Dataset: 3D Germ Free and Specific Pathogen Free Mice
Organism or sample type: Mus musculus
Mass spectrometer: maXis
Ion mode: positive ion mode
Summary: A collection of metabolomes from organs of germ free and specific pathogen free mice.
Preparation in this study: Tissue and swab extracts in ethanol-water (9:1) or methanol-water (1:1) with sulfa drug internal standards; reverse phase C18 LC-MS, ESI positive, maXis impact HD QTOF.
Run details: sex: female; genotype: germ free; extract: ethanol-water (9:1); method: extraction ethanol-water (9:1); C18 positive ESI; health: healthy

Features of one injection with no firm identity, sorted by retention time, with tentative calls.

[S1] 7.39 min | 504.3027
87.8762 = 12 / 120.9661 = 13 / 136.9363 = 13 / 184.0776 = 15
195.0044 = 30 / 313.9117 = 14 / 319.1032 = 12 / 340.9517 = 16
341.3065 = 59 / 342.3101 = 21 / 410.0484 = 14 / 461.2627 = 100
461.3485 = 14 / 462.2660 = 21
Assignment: The ion is C23H48NNaO7P+. This scan alone may not settle the call.

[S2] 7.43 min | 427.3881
81.0863 = 6 / 97.1023 = 9 / 102.0840 = 6 / 115.0525 = 6
170.9966 = 7 / 184.0694 = 16 / 227.1936 = 5 / 240.0969 = 5
319.9240 = 5 / 324.3264 = 100 (C21H42NO+) / 325.3293 = 27 / 326.3298 = 5
352.1939 = 6 / 357.2293 = 7
Assignment: Best ion formula, uncertain: C25H51N2O3+.
Possible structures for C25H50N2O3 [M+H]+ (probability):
  carboxymethyl-dimethyl-[3-(octadecanoylamino)propyl]azanium, CCCCCCCCCCCCCCCCCC(=O)NCCC[N+](C)(C)CC(=O)[O-] 20%
  CC(C)CCCCCCCCCCCCCCC(=O)NCCC[N+](C)(C)CC(=O)[O-] 4%
  other 76%

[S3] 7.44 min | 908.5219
134.9963 = 18 / 184.0737 = 100 / 340.0860 = 17 / 341.3039 = 13 (C21H41O3+)
367.1566 = 15 / 383.1527 = 18 / 427.4042 = 13 / 590.9807 = 14
705.4875 = 15 / 726.4562 = 16 / 849.4487 = 18 (C43H71NaO13P+) / 904.5554 = 15
906.5223 = 28 / 908.5228 = 25 (C46H80NNaO13P+ (precursor))
Assignment: Best ion formula, uncertain: C46H80NNaO13P+. Another ion of the same compound would help confirm this.

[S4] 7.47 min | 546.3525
104.1068 = 60 (C5H14NO+) / 123.1167 = 9 (C9H15+) / 146.9803 = 25 / 184.0726 = 18
191.0616 = 10 / 195.0055 = 9 / 341.3057 = 45 (C21H41O3+) / 375.1871 = 10
487.2804 = 100 (C23H45NaO7P+) / 487.3840 = 9 / 488.2827 = 33 / 489.2855 = 12
517.6237 = 10 / 546.3549 = 27 (C26H54NNaO7P+ (precursor))
Assignment: Tentatively the lipid LPC 18:0 (C26H54NO7P, [M+Na]+).

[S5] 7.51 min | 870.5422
104.1046 = 8 / 140.0667 = 8 / 184.0738 = 100 / 283.0717 = 10 (C13H16O5P+)
304.0936 = 7 (C12H19NO6P+) / 411.2133 = 8 (C18H36O8P+) / 449.3580 = 8 / 578.2644 = 8
683.4409 = 8 / 712.3483 = 8 / 837.4938 = 7 / 850.5192 = 14
854.5500 = 9 / 870.5361 = 22
Assignment: Best ion formula, uncertain: C46H81NO12P+. This scan alone may not settle the call.

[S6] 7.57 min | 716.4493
183.9767 = 6 / 184.0737 = 100 / 185.0766 = 13 / 271.2351 = 5
342.3112 = 10 / 352.2992 = 6 / 370.1454 = 5 / 375.2300 = 6
454.3231 = 7 / 560.8592 = 5 / 599.3152 = 8 / 616.4323 = 6 (C33H63NO7P+)
630.3239 = 5 / 698.3479 = 5
Assignment: Best ion formula, uncertain: C37H67NO10P+.

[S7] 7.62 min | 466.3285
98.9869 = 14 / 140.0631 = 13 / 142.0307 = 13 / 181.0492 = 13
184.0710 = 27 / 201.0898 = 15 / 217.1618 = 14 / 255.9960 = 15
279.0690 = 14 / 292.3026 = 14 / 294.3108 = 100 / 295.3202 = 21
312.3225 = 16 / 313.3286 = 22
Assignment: Best ion formula, uncertain: C23H49NO6P+.

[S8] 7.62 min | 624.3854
113.1353 = 6 / 119.0614 = 5 / 121.0368 = 6 / 152.8398 = 5
175.0600 = 7 (C7H11O5+) / 184.0737 = 100 / 185.0800 = 15 / 186.0800 = 5
261.0363 = 5 (C6H14O9P+) / 358.1107 = 6 / 448.2668 = 5 (C18H43NO9P+) / 480.3462 = 6 (C24H51NO6P+)
622.3687 = 6 / 624.3853 = 14 (C30H59NO10P+ (precursor))
Assignment: Best ion formula, uncertain: C30H59NO10P+.

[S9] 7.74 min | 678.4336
117.9080 = 6 / 176.0793 = 7 / 184.0735 = 100 / 184.1165 = 6
210.0873 = 6 / 309.1822 = 7 (C14H30O5P+) / 354.3686 = 6 / 393.1984 = 6
399.0379 = 6 / 436.2525 = 6 / 539.3611 = 6 / 626.0330 = 6
676.4148 = 6 / 678.4310 = 18 (C34H65NO10P+ (precursor))
Assignment: Tentatively the lipid PS 28:1 (C34H64NO10P, [M+H]+).

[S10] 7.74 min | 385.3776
95.0864 = 8 (C7H11+) / 109.1017 = 8 (C8H13+) / 137.1342 = 8 / 143.0191 = 8
194.0932 = 8 / 214.9440 = 8 / 242.1033 = 7 / 271.1756 = 7
289.1639 = 8 / 309.0879 = 11 / 324.3253 = 100 (C21H42NO+) / 324.3694 = 7
325.3282 = 36 / 357.3084 = 9
Assignment: Best ion formula, uncertain: C23H49N2O2+. This scan alone may not settle the call.
Possible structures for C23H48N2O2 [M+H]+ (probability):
  N,N-dimethyl-3-(octadecanoylamino)propan-1-amine oxide, CCCCCCCCCCCCCCCCCC(=O)NCCC[N+](C)(C)[O-] 13%
  other 87%

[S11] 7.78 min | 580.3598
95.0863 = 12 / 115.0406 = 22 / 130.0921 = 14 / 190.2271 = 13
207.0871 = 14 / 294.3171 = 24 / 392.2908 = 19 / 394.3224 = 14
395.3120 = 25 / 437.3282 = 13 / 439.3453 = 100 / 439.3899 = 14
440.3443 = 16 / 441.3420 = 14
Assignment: Best ion formula, uncertain: C28H55NO9P+. This scan alone may not settle the call.

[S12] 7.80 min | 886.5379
78.0630 = 5 / 184.0730 = 100 / 274.9660 = 5 / 341.3517 = 6
539.3882 = 6 / 643.3444 = 6 (C29H56O13P+) / 672.4252 = 5 (C35H63NO9P+) / 684.4321 = 5
825.4629 = 5 / 850.5060 = 5 / 868.5269 = 7 / 882.5155 = 6
884.5318 = 11 / 886.5347 = 13
Assignment: Best ion formula, uncertain: C46H81NO13P+. This scan alone may not settle the call.

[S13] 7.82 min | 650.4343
111.0767 = 8 / 125.0018 = 9 / 131.1234 = 7 / 137.0666 = 8
156.8343 = 8 / 164.0076 = 8 / 184.0721 = 100 / 185.0773 = 21
207.9965 = 12 / 341.3071 = 10 / 342.3096 = 7 / 467.3665 = 8 (C28H52O3P+)
648.3790 = 8 / 650.4322 = 9 (C33H65NO9P+ (precursor))
Assignment: Best ion formula, uncertain: C33H65NO9P+. This scan alone may not settle the call.

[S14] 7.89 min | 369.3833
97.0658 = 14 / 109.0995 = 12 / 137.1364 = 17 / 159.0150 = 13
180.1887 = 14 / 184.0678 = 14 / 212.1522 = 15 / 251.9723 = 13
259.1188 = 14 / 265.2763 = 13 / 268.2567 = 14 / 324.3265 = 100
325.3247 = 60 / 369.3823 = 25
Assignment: Best ion formula, uncertain: C23H49N2O+.

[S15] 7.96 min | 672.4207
83.0473 = 8 (C3H8NaO+) / 134.0694 = 8 / 174.8443 = 9 / 184.0741 = 100
189.1239 = 9 (C11H18NaO+) / 218.1353 = 8 / 309.1262 = 8 / 365.1343 = 9
376.2234 = 8 / 489.3453 = 9 (C28H51NaO3P+) / 532.3528 = 8 (C31H51NO4P+) / 614.3325 = 11
638.3430 = 10 / 657.4329 = 8
Assignment: Best ion formula, uncertain: C33H64NNaO9P+. This scan alone may not settle the call.

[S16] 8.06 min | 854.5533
140.0666 = 9 / 143.1274 = 8 / 184.0737 = 100 / 184.1194 = 7
185.0760 = 11 / 204.0872 = 6 (C8H14NO5+) / 342.3058 = 6 / 799.4556 = 7
834.4961 = 9 / 836.5345 = 8 / 837.5566 = 7 / 851.5274 = 8
852.5361 = 11 / 854.5496 = 30 (C46H81NO11P+ (precursor))
Assignment: Ion C46H81NO11P+, likely [M+H]+ of C46H80NO11P; structure open. Likely class: Glycerophospholipids.

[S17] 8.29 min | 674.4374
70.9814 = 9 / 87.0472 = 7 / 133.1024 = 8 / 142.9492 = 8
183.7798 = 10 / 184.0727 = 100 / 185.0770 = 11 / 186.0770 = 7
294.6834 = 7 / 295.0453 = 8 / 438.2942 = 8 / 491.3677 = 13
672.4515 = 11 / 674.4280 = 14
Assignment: Best ion formula, uncertain: C35H65NO9P+. Likely class: Glycerophospholipids.

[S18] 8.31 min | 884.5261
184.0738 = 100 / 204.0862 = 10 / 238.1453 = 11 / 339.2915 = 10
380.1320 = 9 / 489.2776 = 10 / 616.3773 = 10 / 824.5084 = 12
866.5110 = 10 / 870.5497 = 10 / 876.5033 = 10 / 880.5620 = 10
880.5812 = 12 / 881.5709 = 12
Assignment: Mass differences fit C2H4O2 to 824.5084.

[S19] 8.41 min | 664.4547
99.0820 = 14 / 125.0046 = 14 / 136.0636 = 12 / 184.0741 = 100
185.0772 = 21 / 198.0798 = 13 / 279.1524 = 12 / 335.2630 = 14
438.3275 = 12 (C26H47O3P+•) / 504.3752 = 18 (C31H53O3P+•) / 507.3867 = 13 / 528.3620 = 12
599.0701 = 11 / 664.4553 = 16 (C34H67NO9P+ (precursor))
Assignment: Best ion formula, uncertain: C34H67NO9P+. This scan alone may not settle the call.

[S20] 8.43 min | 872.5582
184.0734 = 100 / 185.0750 = 14 / 311.2603 = 7 / 341.3079 = 8
373.2120 = 7 (C19H34O5P+) / 691.4692 = 11 (C40H68O7P+) / 815.4446 = 8 / 816.4720 = 7
817.4778 = 8 / 869.5347 = 8 / 870.5505 = 15 / 870.6419 = 8
872.5529 = 13 / 872.5650 = 11 (C46H83NO12P+ (precursor))
Assignment: Best ion formula, uncertain: C46H83NO12P+. This scan alone may not settle the call.

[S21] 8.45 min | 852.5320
102.0658 = 6 / 184.0720 = 100 / 185.0806 = 10 (C9H13O4+) / 341.2995 = 8
667.4476 = 7 / 669.4635 = 6 (C41H66O5P+) / 713.4998 = 7 / 793.4506 = 10
793.5329 = 7 / 814.5131 = 6 / 836.5399 = 12 / 837.5261 = 7
850.5184 = 7 / 852.5307 = 17 (C46H79NO11P+ (precursor))
Assignment: Best ion formula, uncertain: C46H79NO11P+. This scan alone may not settle the call.

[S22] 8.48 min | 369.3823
83.0834 = 9 / 121.1021 = 11 (C9H13+) / 122.1017 = 7 / 127.0020 = 8
184.0764 = 12 / 204.1480 = 7 / 208.0519 = 8 / 217.1905 = 8
296.2986 = 9 / 309.2794 = 8 / 311.1981 = 9 / 324.3244 = 100 (C21H42NO+)
325.3279 = 7 / 326.3482 = 9
Assignment: Best ion formula, uncertain: C23H49N2O+.
Possible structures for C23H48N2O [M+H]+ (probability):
  Stearamidopropyl dimethylamine, CCCCCCCCCCCCCCCCCC(=O)NCCCN(C)C 31%
  N-[3-(dimethylamino)propyl]-16-methylheptadecanamide, CC(C)CCCCCCCCCCCCCCC(=O)NCCCN(C)C 8%
  N-[1-(dimethylamino)propan-2-yl]octadecanamide, CCCCCCCCCCCCCCCCCC(=O)NC(C)CN(C)C 3%
  other 58%

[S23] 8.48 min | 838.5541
101.0501 = 10 / 117.0675 = 8 / 138.0643 = 7 / 180.9578 = 7
184.0732 = 100 / 185.0782 = 12 / 653.5890 = 7 (C44H77O3+) / 695.5167 = 8 (C44H72O4P+)
698.4973 = 8 / 835.4562 = 13 / 835.5389 = 8 / 836.5010 = 8
836.5624 = 10 / 838.5558 = 17 (C46H81NO10P+ (precursor))
Assignment: Tentatively the lipid PC 38:6;O2 (C46H80NO10P, [M+H]+). This scan alone may not settle the call.

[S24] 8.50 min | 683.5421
85.0997 = 7 / 133.0817 = 7 / 169.0916 = 7 / 200.0230 = 7
223.8714 = 7 / 240.1527 = 7 / 351.2099 = 7 / 351.7097 = 10
353.2653 = 100 (C19H38NaO4+) / 354.2668 = 38 / 355.2714 = 7 / 367.2061 = 7
373.2044 = 10 / 495.4061 = 9
Assignment: The ion is C38H76NaO8+. This scan alone may not settle the call.

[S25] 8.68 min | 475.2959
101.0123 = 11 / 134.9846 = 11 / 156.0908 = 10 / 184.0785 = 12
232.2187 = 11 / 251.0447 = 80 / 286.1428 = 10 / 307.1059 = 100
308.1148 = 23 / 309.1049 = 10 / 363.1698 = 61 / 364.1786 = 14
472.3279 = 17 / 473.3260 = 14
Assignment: Best ion formula, uncertain: C28H44O4P+. This scan alone may not settle the call.

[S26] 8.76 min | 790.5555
100.0398 = 5 (C4H6NO2+) / 184.0730 = 100 / 185.0789 = 11 / 188.8480 = 6
313.2725 = 7 (C19H37O3+) / 531.3871 = 8 / 606.5739 = 5 / 648.4985 = 5 (C35H71NO7P+)
649.5104 = 6 / 651.5305 = 8 (C36H76O7P+) / 770.4945 = 6 / 773.5444 = 6
788.5178 = 5 / 790.5538 = 11 (C42H81NO10P+ (precursor))
Assignment: Tentatively the lipid PC 34:2;O2 (C42H80NO10P, [M+H]+).

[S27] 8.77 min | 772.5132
106.0728 = 8 / 129.9676 = 9 / 148.1360 = 9 / 184.0737 = 100
185.0766 = 17 / 187.0901 = 8 / 203.0877 = 8 / 265.2508 = 9
323.1573 = 8 / 373.2183 = 8 (C26H29O2+) / 385.2721 = 15 / 461.3490 = 8 (C25H49O7+)
635.4538 = 8 / 772.5037 = 11 (C41H75NO10P+ (precursor))
Assignment: Best ion formula, uncertain: C41H75NO10P+. Likely class: Glycerophospholipids.

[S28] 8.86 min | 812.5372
184.0740 = 100 / 184.1107 = 7 (C6H19NO3P+) / 185.0781 = 10 / 261.1905 = 5
315.2165 = 4 (C17H31O5+) / 341.3065 = 5 (C21H41O3+) / 657.5065 = 4 / 671.4872 = 4
673.4962 = 12 (C41H70O5P+) / 756.5475 = 4 / 794.5263 = 6 / 808.5660 = 5
809.5986 = 4 / 812.5392 = 13 (C44H79NO10P+ (precursor))
Assignment: Tentatively the lipid PS 38:4 (C44H78NO10P, [M+H]+). This scan alone may not settle the call.

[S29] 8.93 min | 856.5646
184.0730 = 100 / 184.1117 = 10 (C13H14N+) / 185.0743 = 8 / 374.2513 = 7
389.3091 = 6 / 496.3366 = 7 (C24H51NO7P+) / 674.4916 = 8 (C40H69NO5P+) / 717.5017 = 6
793.4803 = 6 / 838.5637 = 6 (C46H81NO10P+) / 840.5626 = 9 / 852.5223 = 7
854.5534 = 14 / 856.5615 = 24 (C46H83NO11P+ (precursor))
Assignment: Tentatively the lipid PC 38:5;O3 (C46H82NO11P, [M+H]+).
